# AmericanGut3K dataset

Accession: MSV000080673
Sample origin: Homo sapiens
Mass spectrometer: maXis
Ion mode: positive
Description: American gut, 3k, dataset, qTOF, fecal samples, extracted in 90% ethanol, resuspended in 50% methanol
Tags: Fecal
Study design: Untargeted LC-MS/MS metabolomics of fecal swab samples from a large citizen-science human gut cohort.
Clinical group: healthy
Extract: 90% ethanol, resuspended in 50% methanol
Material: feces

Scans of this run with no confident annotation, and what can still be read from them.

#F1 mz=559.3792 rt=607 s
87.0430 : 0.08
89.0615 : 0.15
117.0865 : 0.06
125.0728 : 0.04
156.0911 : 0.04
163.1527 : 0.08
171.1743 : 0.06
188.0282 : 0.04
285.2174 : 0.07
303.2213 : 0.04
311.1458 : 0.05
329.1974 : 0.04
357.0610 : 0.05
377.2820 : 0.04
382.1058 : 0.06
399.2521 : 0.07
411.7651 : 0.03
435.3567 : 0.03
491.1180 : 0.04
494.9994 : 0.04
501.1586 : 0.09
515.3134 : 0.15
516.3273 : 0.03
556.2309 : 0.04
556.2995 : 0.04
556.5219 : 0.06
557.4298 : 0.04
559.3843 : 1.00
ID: Fragments with one fitting formula: 171.1743 C11H23O+, 87.0430 C4H7O2+. No formula scored well. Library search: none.

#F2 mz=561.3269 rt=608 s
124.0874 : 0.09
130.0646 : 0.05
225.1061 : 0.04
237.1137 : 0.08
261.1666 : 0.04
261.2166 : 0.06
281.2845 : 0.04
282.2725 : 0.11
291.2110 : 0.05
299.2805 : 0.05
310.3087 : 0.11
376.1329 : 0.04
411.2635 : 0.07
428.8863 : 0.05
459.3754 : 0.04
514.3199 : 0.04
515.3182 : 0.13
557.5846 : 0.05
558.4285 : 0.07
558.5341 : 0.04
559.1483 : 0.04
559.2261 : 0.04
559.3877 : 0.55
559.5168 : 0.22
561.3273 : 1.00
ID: Neutral losses: CH2O2 to 515.3182. Fragments with one fitting formula: 130.0646 C9H8N+. No formula scored well. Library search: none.

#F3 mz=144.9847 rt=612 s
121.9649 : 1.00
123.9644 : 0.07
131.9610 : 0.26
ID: Reads as inorganic or metal-containing ion. This scan alone may not settle the call.

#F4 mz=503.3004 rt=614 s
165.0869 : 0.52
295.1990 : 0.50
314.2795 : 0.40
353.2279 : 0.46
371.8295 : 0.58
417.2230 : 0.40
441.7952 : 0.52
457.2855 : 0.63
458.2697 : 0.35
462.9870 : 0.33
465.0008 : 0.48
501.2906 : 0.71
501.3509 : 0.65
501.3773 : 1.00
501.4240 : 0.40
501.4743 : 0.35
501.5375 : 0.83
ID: Best ion formula, uncertain: C27H44NaO7+. This scan alone may not settle the call.

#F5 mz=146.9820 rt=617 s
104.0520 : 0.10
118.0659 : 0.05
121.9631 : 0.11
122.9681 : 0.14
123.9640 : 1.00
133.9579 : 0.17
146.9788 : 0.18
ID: Reads as inorganic or metal-containing ion.

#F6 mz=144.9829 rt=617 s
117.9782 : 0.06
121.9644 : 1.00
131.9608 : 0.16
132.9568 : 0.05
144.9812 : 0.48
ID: Reads as inorganic or metal-containing ion.

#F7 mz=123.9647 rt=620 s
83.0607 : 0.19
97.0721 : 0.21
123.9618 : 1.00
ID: Reads as inorganic or metal-containing ion. This scan alone may not settle the call.

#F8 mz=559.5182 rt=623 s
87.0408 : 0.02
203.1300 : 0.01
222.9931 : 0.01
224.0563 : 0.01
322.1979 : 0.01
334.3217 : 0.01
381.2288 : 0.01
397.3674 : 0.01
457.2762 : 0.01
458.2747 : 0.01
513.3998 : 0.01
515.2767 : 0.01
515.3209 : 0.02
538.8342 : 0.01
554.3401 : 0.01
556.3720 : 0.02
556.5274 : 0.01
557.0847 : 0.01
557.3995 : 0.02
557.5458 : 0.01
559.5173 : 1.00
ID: Best ion formula, uncertain: C34H68N2NaO2+. Another ion of the same compound would help confirm this.
